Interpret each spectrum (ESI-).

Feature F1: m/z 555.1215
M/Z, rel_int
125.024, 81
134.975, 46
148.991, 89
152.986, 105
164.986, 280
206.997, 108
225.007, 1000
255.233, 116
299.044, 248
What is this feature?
Formula candidates: C21H31O13S2- 0.09. The spectrum may be mixed. Eluted at 7.6 min. Collision energy 30.

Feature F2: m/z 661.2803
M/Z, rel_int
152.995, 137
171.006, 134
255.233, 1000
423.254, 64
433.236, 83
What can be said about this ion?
Formula candidates: C34H46O11P- 0.66. The first would be C34H47O11P as [M-H]-. If C34H46O11P-: peaks explained: 423.254 C27H35O4-, 255.233 C16H31O2-, 171.006 C3H8O6P-, 152.995 C3H6O5P-. The spectrum may be mixed. Eluted at 10.9 min. Collision energy 30.

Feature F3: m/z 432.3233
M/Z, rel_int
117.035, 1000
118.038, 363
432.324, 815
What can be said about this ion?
Likely formula C27H44O4 ([M-H]-, ion C27H43O4-). What was isolated is the M+1 isotope of that ion. Eluted at 9.0 min. Collision energy 30.

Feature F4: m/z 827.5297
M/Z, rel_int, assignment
112.986, 1000, C2F3O2-
316.298, 293, 
713.543, 438, 
Identity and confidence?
Ion formula probably C46H74F3O9-. This ion alone may not settle the call. Eluted at 10.5 min. Collision energy 30.

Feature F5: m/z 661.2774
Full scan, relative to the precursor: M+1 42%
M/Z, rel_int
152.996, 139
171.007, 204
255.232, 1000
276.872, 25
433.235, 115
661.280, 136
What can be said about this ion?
Formula candidates: C34H46O11P- 0.15. Eluted at 10.5 min. Collision energy 30.

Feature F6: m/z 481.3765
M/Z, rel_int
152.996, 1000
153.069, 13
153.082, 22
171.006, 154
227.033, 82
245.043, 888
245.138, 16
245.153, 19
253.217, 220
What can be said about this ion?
Reads as multiply charged ion. This ion alone may not settle the call. The spectrum may be mixed. Eluted at 7.6 min. Collision energy 30.

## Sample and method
Source: Ipomoea batatas
Mass spectrometer: Shimadzu LCMS-9030
Study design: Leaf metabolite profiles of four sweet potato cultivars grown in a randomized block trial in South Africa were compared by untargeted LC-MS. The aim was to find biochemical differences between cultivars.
Run details: strain: Blesbok; extract: 80% methanol; material: leaves; method: reversed-phase C18, negative mode, Shimadzu LCMS-9030 qTOF; sample source: leaves Biological Replication
Dataset: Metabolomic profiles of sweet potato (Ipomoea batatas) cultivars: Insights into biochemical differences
